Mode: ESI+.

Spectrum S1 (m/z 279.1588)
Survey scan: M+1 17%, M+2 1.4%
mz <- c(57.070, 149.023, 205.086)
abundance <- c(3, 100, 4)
label <- c(NA, "C8H5O3+", NA)
-> Likely formula C16H22O4 ([M+H]+, ion C16H23O4+). Likely class: Benzene and substituted derivatives. (p = 0.77). tR 419 s. Collision energy 22.5.
Structure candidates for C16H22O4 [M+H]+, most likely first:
Dibutyl phthalate, CCCCOC(=O)c1ccccc1C(=O)OCCCC (0.44)
Diisobutyl phthalate, CC(C)COC(=O)c1ccccc1C(=O)OCC(C)C (0.08)
Butyl isobutyl phthalate, CCCCOC(=O)c1ccccc1C(=O)OCC(C)C (0.06)
Octyl hydrogen phthalate, CCCCCCCCOC(=O)c1ccccc1C(=O)O (0.05)
something else (0.37)

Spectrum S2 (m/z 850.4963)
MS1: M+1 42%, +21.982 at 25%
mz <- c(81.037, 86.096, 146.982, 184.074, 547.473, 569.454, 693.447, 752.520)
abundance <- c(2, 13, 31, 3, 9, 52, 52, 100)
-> Losses from the precursor: H3PO4 to 752.520. Fragments with one fitting formula: 86.096 C5H12N+. tR 423 s. Collision energy 22.5.

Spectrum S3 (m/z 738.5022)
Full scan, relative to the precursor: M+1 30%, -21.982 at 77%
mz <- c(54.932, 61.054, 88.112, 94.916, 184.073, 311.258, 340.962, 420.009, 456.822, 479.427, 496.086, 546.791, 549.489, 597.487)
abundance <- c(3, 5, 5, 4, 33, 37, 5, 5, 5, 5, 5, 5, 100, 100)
label <- c(NA, NA, "C5H14N+", NA, "C5H15NO4P+", "C19H35O3+", NA, NA, NA, "C34H55O+", NA, NA, "C35H65O4+", "C39H65O4+")
-> Tentative composition C41H73NO8P+. This scan alone may not settle the call. (p = 0.82). tR 424 s. Collision energy 22.5.

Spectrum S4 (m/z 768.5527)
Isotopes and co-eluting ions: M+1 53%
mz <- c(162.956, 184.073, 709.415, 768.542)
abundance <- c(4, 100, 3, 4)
label <- c(NA, "C5H15NO4P+", NA, NA)
-> Likely formula C43H78NO8P ([M+H]+, ion C43H79NO8P+). Likely class: Glycerophospholipids. (p = 0.87). tR 425 s. Collision energy 22.5.

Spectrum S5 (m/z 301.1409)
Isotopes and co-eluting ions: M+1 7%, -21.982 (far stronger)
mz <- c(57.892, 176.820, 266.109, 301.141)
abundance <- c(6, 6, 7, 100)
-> Composition C16H22NaO4+; not identified further. Another ion of the same compound would help confirm this. tR 425 s. Collision energy 22.5.

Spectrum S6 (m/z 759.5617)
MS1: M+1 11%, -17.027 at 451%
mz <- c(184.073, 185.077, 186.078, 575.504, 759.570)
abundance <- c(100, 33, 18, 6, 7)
label <- c("C5H15NO4P+", NA, NA, NA, "C41H80N2O8P+ precursor")
-> Tentative composition C41H80N2O8P+. Another ion of the same compound would help confirm this. (p = 0.79). tR 426 s. Collision energy 22.5.

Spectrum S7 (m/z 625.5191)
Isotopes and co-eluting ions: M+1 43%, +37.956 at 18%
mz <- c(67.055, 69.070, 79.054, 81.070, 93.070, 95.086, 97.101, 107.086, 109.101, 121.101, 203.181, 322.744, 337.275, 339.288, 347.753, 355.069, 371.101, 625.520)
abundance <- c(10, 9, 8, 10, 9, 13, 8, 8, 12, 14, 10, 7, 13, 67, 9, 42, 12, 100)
label <- c("C5H7+", "C5H9+", "C6H7+", "C6H9+", "C7H9+", "C7H11+", "C7H13+", "C8H11+", "C8H13+", "C9H13+", NA, NA, "C21H37O3+", "C21H39O3+", NA, NA, NA, "C41H69O4+ precursor")
-> Tentative composition C41H69O4+. tR 426 s. Collision energy 22.5.

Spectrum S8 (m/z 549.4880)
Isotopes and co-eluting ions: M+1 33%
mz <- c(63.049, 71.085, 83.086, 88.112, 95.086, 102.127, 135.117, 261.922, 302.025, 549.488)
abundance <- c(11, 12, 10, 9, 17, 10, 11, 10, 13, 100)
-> Likely formula C35H66O5 ([M+H-H2O]+, ion C35H65O4+). tR 427 s. Collision energy 22.5.

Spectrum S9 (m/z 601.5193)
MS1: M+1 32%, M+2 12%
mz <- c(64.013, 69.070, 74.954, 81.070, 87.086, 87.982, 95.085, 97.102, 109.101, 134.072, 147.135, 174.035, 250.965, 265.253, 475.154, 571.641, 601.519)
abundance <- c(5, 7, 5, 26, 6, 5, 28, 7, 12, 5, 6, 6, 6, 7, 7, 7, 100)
label <- c(NA, "C5H9+", NA, "C6H9+", NA, NA, "C7H11+", "C7H13+", "C8H13+", NA, NA, NA, NA, "C18H33O+", NA, NA, "C39H69O4+ precursor")
-> Tentative composition C39H69O4+. tR 427 s. Collision energy 22.5.

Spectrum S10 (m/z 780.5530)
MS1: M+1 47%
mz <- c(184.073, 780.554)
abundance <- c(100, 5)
label <- c("C5H15NO4P+", "C44H79NO8P+ precursor")
-> Likely the lipid PC 36:5 (C44H78NO8P, [M+H]+). (p = 0.84). tR 427 s. Collision energy 22.5.

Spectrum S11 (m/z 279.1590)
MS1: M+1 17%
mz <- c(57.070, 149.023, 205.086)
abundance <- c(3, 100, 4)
label <- c(NA, "C8H5O3+", NA)
-> Likely formula C16H22O4 ([M+H]+, ion C16H23O4+). (p = 0.77). tR 428 s. Collision energy 22.5.
Structure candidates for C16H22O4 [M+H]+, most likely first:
Dibutyl phthalate, CCCCOC(=O)c1ccccc1C(=O)OCCCC (0.44)
Diisobutyl phthalate, CC(C)COC(=O)c1ccccc1C(=O)OCC(C)C (0.09)
Butyl isobutyl phthalate, CCCCOC(=O)c1ccccc1C(=O)OCC(C)C (0.06)
Octyl hydrogen phthalate, CCCCCCCCOC(=O)c1ccccc1C(=O)O (0.05)
something else (0.36)

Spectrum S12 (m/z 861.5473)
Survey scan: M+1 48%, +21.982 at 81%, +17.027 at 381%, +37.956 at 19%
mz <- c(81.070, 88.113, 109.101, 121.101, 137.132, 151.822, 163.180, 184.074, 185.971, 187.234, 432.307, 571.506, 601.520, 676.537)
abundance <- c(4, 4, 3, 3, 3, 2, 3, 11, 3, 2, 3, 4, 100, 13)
label <- c("C6H9+", NA, NA, NA, NA, NA, NA, "C9H12O4+•", NA, NA, NA, NA, "C39H69O4+", NA)
-> Likely formula C45H81O13P ([M+H]+, ion C45H82O13P+). Likely class: Glycerophospholipids. (p = 0.87). tR 428 s. Collision energy 22.5.

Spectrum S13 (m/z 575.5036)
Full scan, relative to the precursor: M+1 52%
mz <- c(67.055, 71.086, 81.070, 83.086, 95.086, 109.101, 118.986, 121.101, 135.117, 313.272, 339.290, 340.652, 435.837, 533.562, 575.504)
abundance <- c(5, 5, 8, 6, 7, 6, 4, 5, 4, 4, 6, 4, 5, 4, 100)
label <- c("C5H7+", "C5H11+", "C6H9+", "C6H11+", "C7H11+", "C8H13+", NA, "C9H13+", "C10H15+", NA, "C21H39O3+", NA, NA, NA, "C37H67O4+ precursor")
-> Likely formula C37H68O5 ([M+H-H2O]+, ion C37H67O4+). This scan alone may not settle the call. (p = 0.70). tR 429 s. Collision energy 22.5.

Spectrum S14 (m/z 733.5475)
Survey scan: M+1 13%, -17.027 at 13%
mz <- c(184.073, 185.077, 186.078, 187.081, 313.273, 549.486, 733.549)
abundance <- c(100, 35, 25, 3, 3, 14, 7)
label <- c("C5H15NO4P+", NA, NA, NA, NA, NA, "C39H78N2O8P+ precursor")
-> Tentatively the lipid PC 29:0 (C37H74NO8P, [M+CH3CN+H]+). Another ion of the same compound would help confirm this. (p = 0.56). tR 429 s. Collision energy 22.5.

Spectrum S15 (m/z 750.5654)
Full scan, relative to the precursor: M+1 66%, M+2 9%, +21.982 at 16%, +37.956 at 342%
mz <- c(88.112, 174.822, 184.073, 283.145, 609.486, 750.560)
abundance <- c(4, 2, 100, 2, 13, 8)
label <- c(NA, NA, "C5H15NO4P+", NA, "C33H70O7P+", "C40H81NO9P+ precursor")
-> Tentative composition C40H81NO9P+. Likely class: Glycerophospholipids. (p = 0.75). tR 430 s. Collision energy 22.5.

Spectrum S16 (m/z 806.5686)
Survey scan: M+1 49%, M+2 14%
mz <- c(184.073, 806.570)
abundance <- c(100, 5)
label <- c("C5H15NO4P+", "C46H81NO8P+ precursor")
-> Likely formula C46H80NO8P ([M+H]+, ion C46H81NO8P+). (p = 0.88). tR 433 s. Collision energy 22.5.

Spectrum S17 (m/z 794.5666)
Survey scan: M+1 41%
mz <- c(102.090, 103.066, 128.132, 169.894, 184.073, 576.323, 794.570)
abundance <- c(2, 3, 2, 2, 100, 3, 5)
label <- c(NA, NA, NA, NA, "C5H15NO4P+", NA, "C45H81NO8P+ precursor")
-> Tentative composition C45H81NO8P+. (p = 0.72). tR 434 s. Collision energy 22.5.

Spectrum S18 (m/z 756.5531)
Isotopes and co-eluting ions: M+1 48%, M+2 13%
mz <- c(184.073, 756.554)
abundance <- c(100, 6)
label <- c("C5H15NO4P+", "C42H79NO8P+ precursor")
-> Likely formula C42H78NO8P ([M+H]+, ion C42H79NO8P+). Likely class: Glycerophospholipids. (p = 0.88). tR 434 s. Collision energy 22.5.

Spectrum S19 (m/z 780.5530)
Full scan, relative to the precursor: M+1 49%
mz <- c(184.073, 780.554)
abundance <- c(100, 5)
label <- c("C5H15NO4P+", "C44H79NO8P+ precursor")
-> Likely the lipid PC 36:5 (C44H78NO8P, [M+H]+). (p = 0.84). tR 435 s. Collision energy 22.5.

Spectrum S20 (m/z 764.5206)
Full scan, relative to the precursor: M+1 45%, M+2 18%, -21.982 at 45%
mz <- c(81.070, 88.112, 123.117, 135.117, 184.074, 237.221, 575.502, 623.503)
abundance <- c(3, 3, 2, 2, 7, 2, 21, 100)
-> Tentative composition C41H76NNaO8P+. (p = 0.61). tR 436 s. Collision energy 22.5.

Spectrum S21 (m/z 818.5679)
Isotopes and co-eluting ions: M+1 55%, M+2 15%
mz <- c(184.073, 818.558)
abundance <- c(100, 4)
label <- c("C5H15NO4P+", NA)
-> Tentative composition C47H81NO8P+. Likely class: Glycerophospholipids. (p = 0.82). tR 436 s. Collision energy 22.5.

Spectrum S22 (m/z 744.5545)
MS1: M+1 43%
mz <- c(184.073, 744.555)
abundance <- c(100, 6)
label <- c("C5H15NO4P+", "C41H79NO8P+ precursor")
-> Likely formula C41H78NO8P ([M+H]+, ion C41H79NO8P+). Likely class: Glycerophospholipids. This scan alone may not settle the call. (p = 0.77). tR 438 s. Collision energy 22.5.

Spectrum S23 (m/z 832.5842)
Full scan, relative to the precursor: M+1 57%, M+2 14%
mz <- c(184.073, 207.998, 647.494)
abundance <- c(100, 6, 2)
label <- c("C5H15NO4P+", NA, NA)
-> Likely formula C48H82NO8P ([M+H]+, ion C48H83NO8P+). (p = 0.82). tR 440 s. Collision energy 22.5.

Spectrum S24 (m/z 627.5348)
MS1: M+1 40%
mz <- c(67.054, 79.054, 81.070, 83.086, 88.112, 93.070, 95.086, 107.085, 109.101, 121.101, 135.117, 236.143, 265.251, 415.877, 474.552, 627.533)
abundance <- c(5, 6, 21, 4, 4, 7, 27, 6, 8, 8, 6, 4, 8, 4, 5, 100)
label <- c("C5H7+", "C6H7+", "C6H9+", "C6H11+", NA, "C7H9+", "C7H11+", "C8H11+", "C8H13+", "C9H13+", "C10H15+", NA, "C18H33O+", NA, NA, "C41H71O4+ precursor")
-> Likely formula C41H72O5 ([M+H-H2O]+, ion C41H71O4+). (p = 0.70). tR 441 s. Collision energy 22.5.

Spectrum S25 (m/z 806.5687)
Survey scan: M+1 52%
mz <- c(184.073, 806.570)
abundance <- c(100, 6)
label <- c("C5H15NO4P+", "C46H81NO8P+ precursor")
-> Likely formula C46H80NO8P ([M+H]+, ion C46H81NO8P+). Likely class: Glycerophospholipids. (p = 0.88). tR 441 s. Collision energy 22.5.

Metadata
Organism or sample type: Homo sapiens
Instrument: Thermo Q Exactive Orbitrap
Study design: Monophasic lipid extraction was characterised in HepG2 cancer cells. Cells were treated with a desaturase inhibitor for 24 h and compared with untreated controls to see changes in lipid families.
Time: 24 h
Material: HepG2 cells
Strain: HepG2
Treatment: untreated control
Method: Reversed phase; Acquity CSH C18 (100 x 2.1mm, 1.7um)
Title: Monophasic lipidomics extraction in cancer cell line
